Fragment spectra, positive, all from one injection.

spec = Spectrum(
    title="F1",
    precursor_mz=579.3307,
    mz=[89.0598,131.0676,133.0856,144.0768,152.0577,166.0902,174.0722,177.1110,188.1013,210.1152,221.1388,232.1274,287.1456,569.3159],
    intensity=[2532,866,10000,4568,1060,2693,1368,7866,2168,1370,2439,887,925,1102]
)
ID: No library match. No confident formula. Low-mass fragments fit 133.0856 C6H13O3+, 89.0598 C4H9O2+. Possible markers: 133.0856 (polyethylene glycol unit), 89.0598 (polyethylene glycol unit). Retention time: 3.8 min.

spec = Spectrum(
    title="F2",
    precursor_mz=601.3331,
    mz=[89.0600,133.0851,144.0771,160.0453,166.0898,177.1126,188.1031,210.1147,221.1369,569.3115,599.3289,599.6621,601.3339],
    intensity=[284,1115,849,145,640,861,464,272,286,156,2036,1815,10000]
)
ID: Tentative composition C33H46N4NaO5+. Another ion of the same compound would help confirm this. Retention time: 3.8 min.

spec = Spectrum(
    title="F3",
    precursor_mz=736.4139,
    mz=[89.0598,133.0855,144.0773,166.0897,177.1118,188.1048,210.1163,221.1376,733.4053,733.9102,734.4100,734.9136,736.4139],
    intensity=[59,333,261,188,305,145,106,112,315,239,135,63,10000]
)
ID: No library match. No confident formula. Low-mass fragments fit 133.0855 C6H13O3+, 89.0598 C4H9O2+. Possible markers: 133.0855 (polyethylene glycol unit), 89.0598 (polyethylene glycol unit). Retention time: 3.5 min.

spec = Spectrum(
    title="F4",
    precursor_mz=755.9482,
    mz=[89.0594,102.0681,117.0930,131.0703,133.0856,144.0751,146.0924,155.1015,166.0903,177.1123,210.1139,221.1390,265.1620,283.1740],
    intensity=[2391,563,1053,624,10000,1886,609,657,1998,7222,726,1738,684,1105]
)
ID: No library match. No confident formula. Low-mass fragments fit 133.0856 C6H13O3+, 131.0703 C6H11O3+, 89.0594 C4H9O2+. Possible markers: 133.0856 (polyethylene glycol unit), 89.0594 (polyethylene glycol unit). Retention time: 3.6 min.

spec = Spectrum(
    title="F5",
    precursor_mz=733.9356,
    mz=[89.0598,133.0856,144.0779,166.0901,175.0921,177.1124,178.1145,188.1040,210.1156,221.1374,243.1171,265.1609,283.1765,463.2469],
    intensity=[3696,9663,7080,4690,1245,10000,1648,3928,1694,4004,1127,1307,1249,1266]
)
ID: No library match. No confident formula. Low-mass fragments fit 133.0856 C6H13O3+, 89.0598 C4H9O2+. Possible markers: 133.0856 (polyethylene glycol unit), 89.0598 (polyethylene glycol unit). Retention time: 3.5 min.

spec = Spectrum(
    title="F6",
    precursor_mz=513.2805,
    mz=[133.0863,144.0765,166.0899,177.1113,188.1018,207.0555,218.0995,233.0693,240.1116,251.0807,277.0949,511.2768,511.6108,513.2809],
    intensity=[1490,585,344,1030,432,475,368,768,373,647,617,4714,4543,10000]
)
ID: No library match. No confident formula. Low-mass fragments fit 144.0765 C5H10N3O2+, 133.0863 C6H13O3+. Possible markers: 133.0863 (polyethylene glycol unit). Retention time: 3.6 min.

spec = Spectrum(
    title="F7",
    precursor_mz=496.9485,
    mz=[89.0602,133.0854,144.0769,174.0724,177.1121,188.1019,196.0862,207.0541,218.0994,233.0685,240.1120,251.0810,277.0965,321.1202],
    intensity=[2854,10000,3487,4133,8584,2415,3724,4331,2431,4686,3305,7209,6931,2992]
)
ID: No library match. No confident formula. Low-mass fragments fit 133.0854 C6H13O3+, 89.0602 C4H9O2+. Possible markers: 133.0854 (polyethylene glycol unit), 89.0602 (polyethylene glycol unit). Retention time: 3.5 min.

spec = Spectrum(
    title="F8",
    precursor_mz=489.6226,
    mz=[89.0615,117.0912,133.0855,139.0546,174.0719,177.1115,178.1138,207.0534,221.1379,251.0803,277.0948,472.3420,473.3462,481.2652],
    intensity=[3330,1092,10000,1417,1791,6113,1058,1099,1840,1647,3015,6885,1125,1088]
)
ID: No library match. No confident formula. Low-mass fragments fit 133.0855 C6H13O3+, 117.0912 C6H13O2+. Possible markers: 133.0855 (polyethylene glycol unit). Retention time: 3.6 min.

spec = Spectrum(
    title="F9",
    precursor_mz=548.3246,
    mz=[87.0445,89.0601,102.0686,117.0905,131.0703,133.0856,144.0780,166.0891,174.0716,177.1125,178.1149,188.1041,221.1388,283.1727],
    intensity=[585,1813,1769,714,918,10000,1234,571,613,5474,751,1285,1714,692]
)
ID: Tentative composition C23H50NO13+. Retention time: 3.7 min.
Assigned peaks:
  87.0445 = C4H7O2+
  89.0601 = C4H9O2+
  117.0905 = C6H13O2+
  131.0703 = C6H11O3+
  133.0856 = C6H13O3+
  177.1125 = C8H17O4+
  221.1388 = C10H21O5+
Candidates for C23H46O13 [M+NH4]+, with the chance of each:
  O=C(O)CCOCCOCCOCCOCCOCCOCCOCCOCCOCCOCCO 0.22
  COC(=O)COCCOCCOCCOCCOCCOCCOCCOCCOCCOCCO 0.09
  none of these 0.69

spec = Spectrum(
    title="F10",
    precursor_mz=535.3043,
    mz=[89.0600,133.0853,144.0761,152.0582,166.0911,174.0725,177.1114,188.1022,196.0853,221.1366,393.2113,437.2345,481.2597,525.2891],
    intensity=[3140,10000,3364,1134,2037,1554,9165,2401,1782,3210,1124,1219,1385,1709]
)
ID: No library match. No confident formula. Low-mass fragments fit 144.0761 C5H10N3O2+, 89.0600 C4H9O2+. Possible markers: 89.0600 (polyethylene glycol unit). Retention time: 3.6 min.

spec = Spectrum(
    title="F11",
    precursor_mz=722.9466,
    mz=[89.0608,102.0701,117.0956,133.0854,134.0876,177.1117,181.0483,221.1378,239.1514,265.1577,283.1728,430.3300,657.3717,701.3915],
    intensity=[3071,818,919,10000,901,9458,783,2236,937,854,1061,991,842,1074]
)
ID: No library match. No confident formula. Low-mass fragments fit 133.0854 C6H13O3+. Possible markers: 133.0854 (polyethylene glycol unit). Retention time: 3.6 min.

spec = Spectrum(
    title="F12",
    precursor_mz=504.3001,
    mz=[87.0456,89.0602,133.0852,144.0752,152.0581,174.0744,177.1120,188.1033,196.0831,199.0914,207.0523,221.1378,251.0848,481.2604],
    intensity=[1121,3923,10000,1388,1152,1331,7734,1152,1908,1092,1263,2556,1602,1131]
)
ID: C21H46NO12+; most likely C21H42O12 as [M+NH4]+. No structure assigned. A better scan would help confirm this. Retention time: 3.6 min.
Assigned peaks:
  89.0602 = C4H9O2+
  133.0852 = C6H13O3+
  177.1120 = C8H17O4+
  207.0523 = C10H9NO4+•
  221.1378 = C10H21O5+
Candidates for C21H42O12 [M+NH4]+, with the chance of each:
  COC(=O)COCCOCCOCCOCCOCCOCCOCCOCCOCCO 0.23
  O=C(O)CCOCCOCCOCCOCCOCCOCCOCCOCCOCCO 0.19
  none of these 0.58

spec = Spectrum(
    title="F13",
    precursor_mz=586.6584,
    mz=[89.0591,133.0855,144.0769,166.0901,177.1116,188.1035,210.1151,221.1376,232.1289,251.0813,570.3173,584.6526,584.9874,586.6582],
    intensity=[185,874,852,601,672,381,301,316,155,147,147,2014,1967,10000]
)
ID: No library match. No confident formula. Low-mass fragments fit 133.0855 C6H13O3+, 89.0591 C4H9O2+. Possible markers: 133.0855 (polyethylene glycol unit). Retention time: 3.7 min.

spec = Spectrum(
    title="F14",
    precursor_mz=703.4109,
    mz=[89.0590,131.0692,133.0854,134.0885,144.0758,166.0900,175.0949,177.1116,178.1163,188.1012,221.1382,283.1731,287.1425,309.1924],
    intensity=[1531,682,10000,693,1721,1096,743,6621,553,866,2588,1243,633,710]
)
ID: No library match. No confident formula. Low-mass fragments fit 144.0758 C5H10N3O2+, 133.0854 C6H13O3+, 89.0590 C4H9O2+. Possible markers: 133.0854 (polyethylene glycol unit), 89.0590 (polyethylene glycol unit). Retention time: 3.5 min.

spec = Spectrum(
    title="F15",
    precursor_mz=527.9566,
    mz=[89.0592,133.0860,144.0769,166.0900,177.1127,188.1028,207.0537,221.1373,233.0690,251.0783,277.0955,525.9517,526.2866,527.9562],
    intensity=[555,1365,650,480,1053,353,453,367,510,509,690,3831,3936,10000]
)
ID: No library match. No confident formula. Low-mass fragments fit 133.0860 C6H13O3+, 89.0592 C4H9O2+. Possible markers: 133.0860 (polyethylene glycol unit). Retention time: 3.6 min.

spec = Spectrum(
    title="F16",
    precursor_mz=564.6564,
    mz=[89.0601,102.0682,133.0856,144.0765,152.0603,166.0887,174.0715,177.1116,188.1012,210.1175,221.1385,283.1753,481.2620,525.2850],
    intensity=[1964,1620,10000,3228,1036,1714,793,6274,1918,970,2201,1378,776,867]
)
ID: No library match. No confident formula. Low-mass fragments fit 144.0765 C5H10N3O2+, 133.0856 C6H13O3+, 89.0601 C4H9O2+. Possible markers: 133.0856 (polyethylene glycol unit), 89.0601 (polyethylene glycol unit). Retention time: 3.7 min.

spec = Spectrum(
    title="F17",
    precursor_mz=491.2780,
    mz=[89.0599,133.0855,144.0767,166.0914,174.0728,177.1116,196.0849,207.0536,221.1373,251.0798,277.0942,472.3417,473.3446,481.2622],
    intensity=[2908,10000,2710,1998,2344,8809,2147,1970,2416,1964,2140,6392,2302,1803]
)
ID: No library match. No confident formula. Low-mass fragments fit 133.0855 C6H13O3+, 89.0599 C4H9O2+. Possible markers: 133.0855 (polyethylene glycol unit), 89.0599 (polyethylene glycol unit). Retention time: 3.5 min.

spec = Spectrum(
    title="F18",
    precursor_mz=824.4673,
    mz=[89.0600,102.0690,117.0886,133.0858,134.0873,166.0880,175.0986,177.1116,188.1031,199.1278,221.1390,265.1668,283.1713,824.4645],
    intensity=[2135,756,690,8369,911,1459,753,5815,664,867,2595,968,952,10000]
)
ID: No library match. No confident formula. Low-mass fragments fit 133.0858 C6H13O3+, 89.0600 C4H9O2+. Possible markers: 133.0858 (polyethylene glycol unit), 89.0600 (polyethylene glycol unit). Retention time: 3.7 min.

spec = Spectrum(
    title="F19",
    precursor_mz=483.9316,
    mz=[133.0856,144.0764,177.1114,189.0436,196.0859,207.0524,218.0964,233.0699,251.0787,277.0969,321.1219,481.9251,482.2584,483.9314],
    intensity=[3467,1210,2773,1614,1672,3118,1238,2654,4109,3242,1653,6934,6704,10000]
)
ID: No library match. No confident formula. Low-mass fragments fit 144.0764 C5H10N3O2+, 133.0856 C6H13O3+. Possible markers: 133.0856 (polyethylene glycol unit). Retention time: 3.5 min.

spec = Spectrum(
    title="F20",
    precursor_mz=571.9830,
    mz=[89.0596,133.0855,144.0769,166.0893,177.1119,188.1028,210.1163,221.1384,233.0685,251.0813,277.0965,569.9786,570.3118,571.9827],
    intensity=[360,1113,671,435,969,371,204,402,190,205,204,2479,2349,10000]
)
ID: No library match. No confident formula. Low-mass fragments fit 133.0855 C6H13O3+, 89.0596 C4H9O2+. Possible markers: 133.0855 (polyethylene glycol unit). Retention time: 3.7 min.

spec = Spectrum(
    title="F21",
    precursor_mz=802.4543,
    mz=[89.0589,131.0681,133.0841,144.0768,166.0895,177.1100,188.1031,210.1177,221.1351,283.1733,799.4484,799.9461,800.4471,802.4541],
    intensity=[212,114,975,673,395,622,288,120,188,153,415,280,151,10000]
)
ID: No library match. No confident formula. Low-mass fragments fit 89.0589 C4H9O2+. Possible markers: 89.0589 (polyethylene glycol unit). Retention time: 3.7 min.

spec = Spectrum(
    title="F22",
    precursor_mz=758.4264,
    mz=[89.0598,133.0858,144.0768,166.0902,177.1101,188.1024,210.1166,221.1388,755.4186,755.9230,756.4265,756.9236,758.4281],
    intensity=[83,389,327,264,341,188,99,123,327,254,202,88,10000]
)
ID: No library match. No confident formula. Low-mass fragments fit 133.0858 C6H13O3+, 89.0598 C4H9O2+. Possible markers: 133.0858 (polyethylene glycol unit), 89.0598 (polyethylene glycol unit). Retention time: 3.6 min.

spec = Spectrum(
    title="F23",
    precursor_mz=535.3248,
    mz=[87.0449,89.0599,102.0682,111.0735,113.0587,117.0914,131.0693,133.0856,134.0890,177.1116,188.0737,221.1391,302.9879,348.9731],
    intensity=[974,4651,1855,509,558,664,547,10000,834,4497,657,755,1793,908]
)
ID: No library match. Formula candidates: C30H47O8+, score 0.55. If right, neutral C30H46O8, [M+H]+. Assuming C30H47O8+: main product ions: 131.0693 C6H11O3+, 117.0914 C6H13O2+, 113.0587 C6H9O2+. Retention time: 3.7 min.

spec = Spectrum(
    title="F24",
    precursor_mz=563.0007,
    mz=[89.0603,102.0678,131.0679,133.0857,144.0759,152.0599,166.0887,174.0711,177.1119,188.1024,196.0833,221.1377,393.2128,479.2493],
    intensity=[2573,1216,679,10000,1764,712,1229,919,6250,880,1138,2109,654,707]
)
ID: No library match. No confident formula. Low-mass fragments fit 144.0759 C5H10N3O2+, 133.0857 C6H13O3+. Possible markers: 133.0857 (polyethylene glycol unit). Retention time: 3.7 min.

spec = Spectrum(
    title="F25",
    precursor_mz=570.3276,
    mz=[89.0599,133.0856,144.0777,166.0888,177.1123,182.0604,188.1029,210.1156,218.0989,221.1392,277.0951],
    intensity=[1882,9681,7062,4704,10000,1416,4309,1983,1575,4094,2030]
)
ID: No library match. No confident formula. Low-mass fragments fit 133.0856 C6H13O3+, 89.0599 C4H9O2+. Possible markers: 133.0856 (polyethylene glycol unit), 89.0599 (polyethylene glycol unit). Retention time: 3.7 min.

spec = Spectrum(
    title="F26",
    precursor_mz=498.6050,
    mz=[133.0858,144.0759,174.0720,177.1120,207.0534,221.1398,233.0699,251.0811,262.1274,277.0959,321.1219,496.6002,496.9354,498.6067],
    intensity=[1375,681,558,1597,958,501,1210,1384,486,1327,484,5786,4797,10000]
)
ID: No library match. No confident formula. Low-mass fragments fit 144.0759 C5H10N3O2+, 133.0858 C6H13O3+. Possible markers: 133.0858 (polyethylene glycol unit). Retention time: 3.5 min.

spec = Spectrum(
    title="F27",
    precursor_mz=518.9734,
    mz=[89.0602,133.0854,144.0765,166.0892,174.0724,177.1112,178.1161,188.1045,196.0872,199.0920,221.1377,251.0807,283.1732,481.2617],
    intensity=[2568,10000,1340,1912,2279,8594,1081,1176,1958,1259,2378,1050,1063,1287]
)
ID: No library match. No confident formula. Low-mass fragments fit 144.0765 C5H10N3O2+, 133.0854 C6H13O3+, 89.0602 C4H9O2+. Possible markers: 133.0854 (polyethylene glycol unit), 89.0602 (polyethylene glycol unit). Retention time: 3.6 min.

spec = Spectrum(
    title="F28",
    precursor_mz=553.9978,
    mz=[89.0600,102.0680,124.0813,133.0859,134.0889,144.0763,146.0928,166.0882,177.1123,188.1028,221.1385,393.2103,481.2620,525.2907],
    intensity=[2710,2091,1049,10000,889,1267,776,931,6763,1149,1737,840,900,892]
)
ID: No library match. No confident formula. Low-mass fragments fit 144.0763 C5H10N3O2+, 133.0859 C6H13O3+, 89.0600 C4H9O2+. Possible markers: 133.0859 (polyethylene glycol unit), 89.0600 (polyethylene glycol unit). Retention time: 3.7 min.

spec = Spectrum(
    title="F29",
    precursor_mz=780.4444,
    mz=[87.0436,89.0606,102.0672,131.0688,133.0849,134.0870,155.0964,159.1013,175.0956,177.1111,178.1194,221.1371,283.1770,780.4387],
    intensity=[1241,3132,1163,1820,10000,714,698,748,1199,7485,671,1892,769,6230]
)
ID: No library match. No confident formula. Low-mass fragments fit 159.1013 C8H15O3+, 87.0436 C4H7O2+. Retention time: 3.6 min.

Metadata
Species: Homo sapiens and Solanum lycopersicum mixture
MS platform: maXis
Sample metadata: material: mixture of human serum (NIST SRM 1950), human fecal extracts and tomato seedling extract; extract: 70/30 methanol/water, SPE Oasis HLB; serum percent: 0
Title: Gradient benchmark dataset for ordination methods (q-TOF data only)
Tags: Non targeted LC-MS/MS, metabolomics, Benchmarking dataset, Gradient benchmarking dataset, Pyramid benchmarking dataset
Accession: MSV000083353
